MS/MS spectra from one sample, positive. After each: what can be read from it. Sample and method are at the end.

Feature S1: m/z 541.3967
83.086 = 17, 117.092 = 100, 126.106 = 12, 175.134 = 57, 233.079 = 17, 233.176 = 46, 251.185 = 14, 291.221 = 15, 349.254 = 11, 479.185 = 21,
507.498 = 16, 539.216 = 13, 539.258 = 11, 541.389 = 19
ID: Likely PPG (9), CC(O)COC(C)COC(C)COC(C)COC(C)COC(C)COC(C)COC(C)COC(C)CO (C27H56O10, [M+H]+). RT = 4.6 min

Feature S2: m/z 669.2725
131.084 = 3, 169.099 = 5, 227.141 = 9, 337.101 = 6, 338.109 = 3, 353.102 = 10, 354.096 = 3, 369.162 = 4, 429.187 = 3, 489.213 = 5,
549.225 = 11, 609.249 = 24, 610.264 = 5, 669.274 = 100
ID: Neutral losses: C2H4O2 to 609.249. Best ion formula, uncertain: C30H46NaO15+. A better scan would help confirm this. RT = 4.6 min

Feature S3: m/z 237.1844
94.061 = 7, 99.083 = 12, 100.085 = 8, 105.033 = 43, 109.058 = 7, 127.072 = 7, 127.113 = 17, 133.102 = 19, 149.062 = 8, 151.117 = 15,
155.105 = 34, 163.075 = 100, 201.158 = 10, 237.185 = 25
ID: Ion formula C15H25O2+; adduct and structure open. A better scan would help confirm this. RT = 4.6 min

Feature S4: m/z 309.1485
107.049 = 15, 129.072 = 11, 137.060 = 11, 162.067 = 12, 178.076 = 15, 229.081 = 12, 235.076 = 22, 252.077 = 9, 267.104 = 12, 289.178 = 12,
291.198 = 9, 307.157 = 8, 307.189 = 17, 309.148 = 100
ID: Best ion formula, uncertain: C20H21O3+. RT = 4.7 min

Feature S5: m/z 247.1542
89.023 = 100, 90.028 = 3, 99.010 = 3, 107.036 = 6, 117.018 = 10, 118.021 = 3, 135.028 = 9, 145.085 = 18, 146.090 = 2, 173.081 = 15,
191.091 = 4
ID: Likely dibutyl (s)-malate, CCCCOC(=O)CC(O)C(=O)OCCCC (C12H22O5, [M+H]+). RT = 4.7 min.
Chance of each structure for C12H22O5 [M+H]+: dibutyl (s)-malate, CCCCOC(=O)CC(O)C(=O)OCCCC (0.75); none of these (0.25)

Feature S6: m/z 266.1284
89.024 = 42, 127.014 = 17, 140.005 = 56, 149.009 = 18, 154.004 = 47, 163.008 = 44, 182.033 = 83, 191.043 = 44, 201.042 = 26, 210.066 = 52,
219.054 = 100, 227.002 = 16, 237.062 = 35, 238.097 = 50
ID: Neutral losses: C2H4 to 238.097, C4H8 to 210.066. Fragments with one fitting formula: 89.024 C3H5O3+. RT = 4.7 min

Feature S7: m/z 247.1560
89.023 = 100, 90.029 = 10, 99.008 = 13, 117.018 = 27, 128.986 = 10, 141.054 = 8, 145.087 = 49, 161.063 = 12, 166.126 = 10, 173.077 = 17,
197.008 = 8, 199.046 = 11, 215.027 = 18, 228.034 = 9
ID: No confident match or formula. RT = 4.7 min

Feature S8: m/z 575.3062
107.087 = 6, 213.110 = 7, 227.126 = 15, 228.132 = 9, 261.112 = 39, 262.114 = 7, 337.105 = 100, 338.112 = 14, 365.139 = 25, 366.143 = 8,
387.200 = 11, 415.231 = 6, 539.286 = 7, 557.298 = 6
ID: Best ion formula, uncertain: C28H47O12+. A better scan would help confirm this. Much of the strong signal is not assigned to this ion. RT = 4.7 min

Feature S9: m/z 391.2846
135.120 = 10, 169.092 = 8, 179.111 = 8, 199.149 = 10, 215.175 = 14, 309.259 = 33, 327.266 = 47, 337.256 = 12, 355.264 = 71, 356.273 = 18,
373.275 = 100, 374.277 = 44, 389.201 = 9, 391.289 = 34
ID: Neutral losses: H2O to 373.275, 2 H2O to 355.264. Ion formula C24H39O4+; adduct and structure open. A better scan would help confirm this. RT = 4.7 min.
Chance of each structure for C24H38O4 [M+H]+: 12-Ketolithocholic acid, CC(CCC(=O)O)C1CCC2C3CCC4CC(O)CCC4(C)C3CC(=O)C12C (0.09); 3beta-Hydroxy-11-oxo-5beta-cholan-24-oic Acid, CC(CCC(=O)O)C1CCC2C3CCC4CC(O)CCC4(C)C3C(=O)CC12C (0.05); 7alpha-hydroxy-3-oxo-5beta-cholan-24-oate, CC(CCC(=O)O)C1CCC2C3C(O)CC4CC(=O)CCC4(C)C3CCC12C (0.03); none of these (0.83)

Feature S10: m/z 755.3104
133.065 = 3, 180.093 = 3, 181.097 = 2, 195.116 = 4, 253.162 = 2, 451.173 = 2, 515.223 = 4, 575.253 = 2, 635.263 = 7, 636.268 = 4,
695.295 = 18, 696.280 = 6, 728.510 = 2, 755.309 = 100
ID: Best ion formula, uncertain: C34H52NaO17+. A better scan would help confirm this. RT = 4.8 min

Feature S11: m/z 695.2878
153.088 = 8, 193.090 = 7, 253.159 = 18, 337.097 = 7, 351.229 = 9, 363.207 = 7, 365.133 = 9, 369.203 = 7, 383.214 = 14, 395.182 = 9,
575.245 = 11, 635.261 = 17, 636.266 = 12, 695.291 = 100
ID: Ion formula C32H48NaO15+; adduct and structure open. A better scan would help confirm this. RT = 4.8 min

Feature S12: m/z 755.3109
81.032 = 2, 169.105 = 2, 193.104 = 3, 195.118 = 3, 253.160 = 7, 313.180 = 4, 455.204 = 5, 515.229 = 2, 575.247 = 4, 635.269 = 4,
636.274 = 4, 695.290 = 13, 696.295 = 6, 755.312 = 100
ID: Neutral losses: C2H4O2 to 695.290, C6H12O6 to 575.247. Best ion formula, uncertain: C34H52NaO17+. A better scan would help confirm this. RT = 4.8 min

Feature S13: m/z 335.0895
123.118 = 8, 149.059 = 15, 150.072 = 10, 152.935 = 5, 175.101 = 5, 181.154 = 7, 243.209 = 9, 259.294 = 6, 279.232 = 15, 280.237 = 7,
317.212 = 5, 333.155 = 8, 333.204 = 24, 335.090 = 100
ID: Ion formula C18H16NaO5+; adduct and structure open. Another ion of the same compound would help confirm this. RT = 4.8 min

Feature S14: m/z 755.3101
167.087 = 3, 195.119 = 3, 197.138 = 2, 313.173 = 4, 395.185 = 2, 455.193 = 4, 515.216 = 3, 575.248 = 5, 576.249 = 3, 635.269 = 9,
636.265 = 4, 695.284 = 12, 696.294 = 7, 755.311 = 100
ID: Neutral losses: C6H12O6 to 575.248. Best ion formula, uncertain: C34H52NaO17+. A better scan would help confirm this. RT = 4.8 min

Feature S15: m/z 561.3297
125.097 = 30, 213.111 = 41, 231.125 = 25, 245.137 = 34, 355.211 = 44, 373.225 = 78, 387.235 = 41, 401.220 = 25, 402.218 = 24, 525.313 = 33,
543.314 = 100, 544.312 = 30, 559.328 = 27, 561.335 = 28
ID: Best ion formula, uncertain: C28H49O11+. RT = 4.8 min

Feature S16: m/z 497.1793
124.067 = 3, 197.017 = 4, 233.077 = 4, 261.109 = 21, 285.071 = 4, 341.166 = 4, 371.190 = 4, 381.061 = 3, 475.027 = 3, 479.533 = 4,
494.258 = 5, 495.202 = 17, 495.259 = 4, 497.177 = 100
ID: Best ion formula, uncertain: C25H30NaO9+. A better scan would help confirm this. RT = 4.8 min

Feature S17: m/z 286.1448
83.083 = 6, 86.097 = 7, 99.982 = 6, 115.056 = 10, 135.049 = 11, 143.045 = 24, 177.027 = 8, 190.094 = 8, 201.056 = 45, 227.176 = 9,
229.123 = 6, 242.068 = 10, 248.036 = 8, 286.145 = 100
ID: Best ion formula, uncertain: C17H20NO3+. RT = 4.8 min

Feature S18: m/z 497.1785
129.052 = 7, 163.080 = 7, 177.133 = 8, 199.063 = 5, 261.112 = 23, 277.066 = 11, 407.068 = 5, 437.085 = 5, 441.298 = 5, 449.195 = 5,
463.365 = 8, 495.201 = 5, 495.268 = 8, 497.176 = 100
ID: Best ion formula, uncertain: C25H30NaO9+. A better scan would help confirm this. RT = 4.9 min

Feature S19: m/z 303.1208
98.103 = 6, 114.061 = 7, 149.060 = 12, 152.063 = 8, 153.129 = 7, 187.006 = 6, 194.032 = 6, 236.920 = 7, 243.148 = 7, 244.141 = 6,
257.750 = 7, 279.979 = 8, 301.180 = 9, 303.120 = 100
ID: Best ion formula, uncertain: C15H20NaO5+. A better scan would help confirm this. RT = 4.9 min

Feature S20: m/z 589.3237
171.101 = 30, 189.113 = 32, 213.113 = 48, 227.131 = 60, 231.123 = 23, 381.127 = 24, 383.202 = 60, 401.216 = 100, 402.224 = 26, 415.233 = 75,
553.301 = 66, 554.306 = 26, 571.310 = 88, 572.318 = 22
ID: Neutral losses: H2O to 571.310, 2 H2O to 553.301. Best ion formula, uncertain: C29H49O12+. RT = 4.9 min

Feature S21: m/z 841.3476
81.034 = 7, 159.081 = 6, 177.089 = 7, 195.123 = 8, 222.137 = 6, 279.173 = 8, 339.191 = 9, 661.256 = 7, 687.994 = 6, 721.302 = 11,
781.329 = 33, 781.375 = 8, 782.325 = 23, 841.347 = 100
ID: Neutral losses: C2H4O2 to 781.329. Best ion formula, uncertain: C38H58NaO19+. A better scan would help confirm this. RT = 4.9 min

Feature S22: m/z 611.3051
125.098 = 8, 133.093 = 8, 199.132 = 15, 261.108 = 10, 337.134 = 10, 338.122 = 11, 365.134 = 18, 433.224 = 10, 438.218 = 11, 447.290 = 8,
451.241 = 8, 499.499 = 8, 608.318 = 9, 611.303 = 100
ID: Ion formula C29H48NaO12+; adduct and structure open. A better scan would help confirm this. RT = 4.9 min

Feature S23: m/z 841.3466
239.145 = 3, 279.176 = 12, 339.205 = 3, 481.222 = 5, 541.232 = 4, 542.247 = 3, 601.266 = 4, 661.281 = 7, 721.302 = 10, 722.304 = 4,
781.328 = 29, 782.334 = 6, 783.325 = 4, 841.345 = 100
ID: Neutral losses: C2H4O2 to 781.328, C6H12O6 to 661.281. Best ion formula, uncertain: C38H58NaO19+. A better scan would help confirm this. RT = 4.9 min

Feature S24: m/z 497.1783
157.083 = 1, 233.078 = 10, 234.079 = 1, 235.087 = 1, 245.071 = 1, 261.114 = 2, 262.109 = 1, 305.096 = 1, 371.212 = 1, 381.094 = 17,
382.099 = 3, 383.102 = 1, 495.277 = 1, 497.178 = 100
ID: Best ion formula, uncertain: C25H30NaO9+. A better scan would help confirm this. RT = 4.9 min

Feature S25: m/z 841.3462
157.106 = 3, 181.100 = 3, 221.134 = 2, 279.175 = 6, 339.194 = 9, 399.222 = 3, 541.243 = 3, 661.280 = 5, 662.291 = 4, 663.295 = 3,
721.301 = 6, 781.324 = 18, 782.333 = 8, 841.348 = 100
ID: Neutral losses: C2H4O2 to 781.324, C6H12O6 to 661.280. Best ion formula, uncertain: C38H58NaO19+. A better scan would help confirm this. RT = 5.0 min

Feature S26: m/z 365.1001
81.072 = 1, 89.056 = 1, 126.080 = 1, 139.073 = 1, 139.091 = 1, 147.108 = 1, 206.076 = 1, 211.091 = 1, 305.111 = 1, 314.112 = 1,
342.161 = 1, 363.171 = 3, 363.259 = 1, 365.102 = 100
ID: Best ion formula, uncertain: C19H18NaO6+. A better scan would help confirm this. RT = 5.0 min

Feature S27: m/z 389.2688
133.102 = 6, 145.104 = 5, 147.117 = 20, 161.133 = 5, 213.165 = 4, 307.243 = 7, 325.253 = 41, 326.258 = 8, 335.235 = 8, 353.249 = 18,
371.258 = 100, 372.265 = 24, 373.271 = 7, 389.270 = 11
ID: Neutral losses: H2O to 371.258, 2 H2O to 353.249, CH2O2 + H2O to 325.253. Tentatively 3,12-Diketocholanic acid, CC(CCC(=O)O)C1CCC2C3CCC4CC(=O)CCC4(C)C3CC(=O)C12C or a related isomer (C24H36O4, [M+H]+). Likely class: Steroids and steroid derivatives. RT = 5.0 min.
Chance of each structure for C24H36O4 [M+H]+: 3,12-Diketocholanic acid, CC(CCC(=O)O)C1CCC2C3CCC4CC(=O)CCC4(C)C3CC(=O)C12C (0.32); 7,12-Dioxo-5beta-cholan-24-oic acid, CC(CCC(=O)O)C1CCC2C3C(=O)CC4CCCCC4(C)C3CC(=O)C12C (0.05); none of these (0.63)

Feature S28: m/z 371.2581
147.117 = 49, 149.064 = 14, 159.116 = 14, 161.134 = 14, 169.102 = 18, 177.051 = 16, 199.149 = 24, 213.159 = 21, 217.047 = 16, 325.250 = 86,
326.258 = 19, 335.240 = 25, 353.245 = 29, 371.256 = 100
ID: Ion formula C24H35O3+; adduct and structure open. RT = 5.0 min

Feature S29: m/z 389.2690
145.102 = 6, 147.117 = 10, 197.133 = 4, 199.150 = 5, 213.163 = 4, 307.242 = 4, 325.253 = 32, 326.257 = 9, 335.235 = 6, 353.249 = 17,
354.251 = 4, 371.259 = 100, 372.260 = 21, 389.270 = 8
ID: Neutral losses: H2O to 371.259, 2 H2O to 353.249, CH2O2 + H2O to 325.253. Tentatively 3,12-Diketocholanic acid, CC(CCC(=O)O)C1CCC2C3CCC4CC(=O)CCC4(C)C3CC(=O)C12C or a related isomer (C24H36O4, [M+H]+). RT = 5.0 min.
Chance of each structure for C24H36O4 [M+H]+: 3,12-Diketocholanic acid, CC(CCC(=O)O)C1CCC2C3CCC4CC(=O)CCC4(C)C3CC(=O)C12C (0.32); 7,12-Dioxo-5beta-cholan-24-oic acid, CC(CCC(=O)O)C1CCC2C3C(=O)CC4CCCCC4(C)C3CC(=O)C12C (0.05); none of these (0.63)

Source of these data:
Organism: Homo sapiens
Acquired on: maXis
Run details: material: feces
Data set: Danone fermentation study
